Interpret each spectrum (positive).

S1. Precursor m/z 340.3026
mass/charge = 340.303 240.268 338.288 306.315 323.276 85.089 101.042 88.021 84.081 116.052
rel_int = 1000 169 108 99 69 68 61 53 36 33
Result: Ion formula probably C21H42NS+. Confidence 0.54. It comes off at 10.9 min.
Possible structures for C21H41NS [M+H]+ (probability): CCCCCCCCCCCCCCCC1N=C(C)C(CC)S1 (in silico) 11% | none of these 89%
Fragment ions: 84.081 C5H10N+ | 88.021 C3H6NS+ | 101.042 C5H9S+ | 116.052 C5H10NS+ | 240.268 C16H34N+ | 306.315 C21H40N+ (loss of H2S) | 323.276 C21H39S+ (loss of NH3) | 340.303 C21H42NS+ precursor

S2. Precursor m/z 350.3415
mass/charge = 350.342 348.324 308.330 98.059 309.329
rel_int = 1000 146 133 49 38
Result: Ion formula C23H44NO+; adduct and structure open. It comes off at 10.8 min.

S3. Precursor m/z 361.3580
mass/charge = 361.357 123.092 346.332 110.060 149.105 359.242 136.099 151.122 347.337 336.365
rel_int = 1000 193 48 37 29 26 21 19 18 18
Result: Likely formula C24H45N2 ([M]+, ion C24H45N2+). This scan alone may not settle the call. Confidence 0.82. It comes off at 11.4 min.
Possible structures for C24H45N2 [M]+ (probability): CCCCCCCCCCCCCCCCC[n+]1ccc(N(C)C)cc1 (in silico) 16% | none of these 84%
Fragment ions: 123.092 C7H11N2+ | 136.099 C8H12N2+• | 151.122 C9H15N2+ | 346.332 C23H42N2+• | 361.357 C24H45N2+ precursor

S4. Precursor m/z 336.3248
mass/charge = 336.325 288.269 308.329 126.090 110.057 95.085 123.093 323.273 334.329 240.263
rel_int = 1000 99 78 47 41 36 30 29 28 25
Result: Neutral losses: CO to 308.329. Low-mass fragments fit 95.085 C7H11+. It comes off at 10.9 min.

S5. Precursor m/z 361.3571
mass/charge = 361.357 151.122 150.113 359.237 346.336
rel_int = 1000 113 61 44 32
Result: Ion formula probably C24H45N2+. This scan alone may not settle the call. It comes off at 11.3 min.

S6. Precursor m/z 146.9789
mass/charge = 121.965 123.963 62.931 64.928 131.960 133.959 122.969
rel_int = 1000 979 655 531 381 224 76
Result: Likely inorganic or metal-containing ion. Confidence 0.80. It comes off at 11.4 min.

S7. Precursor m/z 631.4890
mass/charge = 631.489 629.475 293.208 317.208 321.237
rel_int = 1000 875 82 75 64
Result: Ion formula probably C37H68NaO6+. This scan alone may not settle the call. It comes off at 10.9 min.

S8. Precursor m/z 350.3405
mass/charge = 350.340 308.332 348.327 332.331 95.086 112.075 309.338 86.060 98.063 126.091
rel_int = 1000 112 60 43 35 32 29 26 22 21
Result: Ion formula C23H44NO+; adduct and structure open. This scan alone may not settle the call. It comes off at 10.9 min.

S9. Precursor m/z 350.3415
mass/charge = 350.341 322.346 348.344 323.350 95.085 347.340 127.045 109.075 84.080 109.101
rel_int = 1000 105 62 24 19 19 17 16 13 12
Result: Likely formula C23H43NO ([M+H]+, ion C23H44NO+). Confidence 0.75. It comes off at 11.2 min.
Fragment ions: 84.080 C5H10N+ | 95.085 C7H11+ | 109.101 C8H13+ | 322.346 C22H44N+ (loss of CO) | 350.341 C23H44NO+ precursor

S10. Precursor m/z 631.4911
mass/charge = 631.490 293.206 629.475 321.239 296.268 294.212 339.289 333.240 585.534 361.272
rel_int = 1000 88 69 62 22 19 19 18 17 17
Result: Ion formula probably C37H68NaO6+. It comes off at 10.9 min.
Fragment ions: 293.206 C16H30NaO3+ | 333.240 C21H33O3+ | 361.272 C23H37O3+ | 631.490 C37H68NaO6+ precursor

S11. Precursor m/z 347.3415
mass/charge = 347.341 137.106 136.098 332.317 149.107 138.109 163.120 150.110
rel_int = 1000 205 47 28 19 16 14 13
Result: Ion formula probably C23H43N2+. Confidence 0.76. It comes off at 11.0 min.
Fragment ions: 136.098 C8H12N2+• | 137.106 C8H13N2+ | 149.107 C9H13N2+ | 332.317 C22H40N2+• | 347.341 C23H43N2+ precursor

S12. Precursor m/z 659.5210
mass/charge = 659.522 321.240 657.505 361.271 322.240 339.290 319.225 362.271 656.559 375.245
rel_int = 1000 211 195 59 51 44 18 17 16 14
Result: Likely formula C39H72O6 ([M+Na]+, ion C39H72NaO6+). It comes off at 11.3 min.

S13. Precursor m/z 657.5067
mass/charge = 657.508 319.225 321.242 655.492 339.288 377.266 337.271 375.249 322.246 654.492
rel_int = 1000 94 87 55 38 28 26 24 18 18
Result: Tentative formulas, best first: C41H69O6+, score 0.42. It comes off at 11.1 min.

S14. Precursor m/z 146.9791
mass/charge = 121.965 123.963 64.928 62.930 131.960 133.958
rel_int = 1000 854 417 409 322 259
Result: Likely inorganic or metal-containing ion. Confidence 0.80. It comes off at 10.8 min.

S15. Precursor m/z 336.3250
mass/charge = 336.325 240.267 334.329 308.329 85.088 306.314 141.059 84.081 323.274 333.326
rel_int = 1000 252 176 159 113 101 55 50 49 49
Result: Neutral losses: CO to 308.329, CH2O to 306.314. It comes off at 10.8 min.

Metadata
Source given for the study: food metagenome
Instrument: maXis
Extract: ethanol-water
Method: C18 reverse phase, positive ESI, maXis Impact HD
Material: food
Title: GFOP - Food - Plate1-26;28
Repository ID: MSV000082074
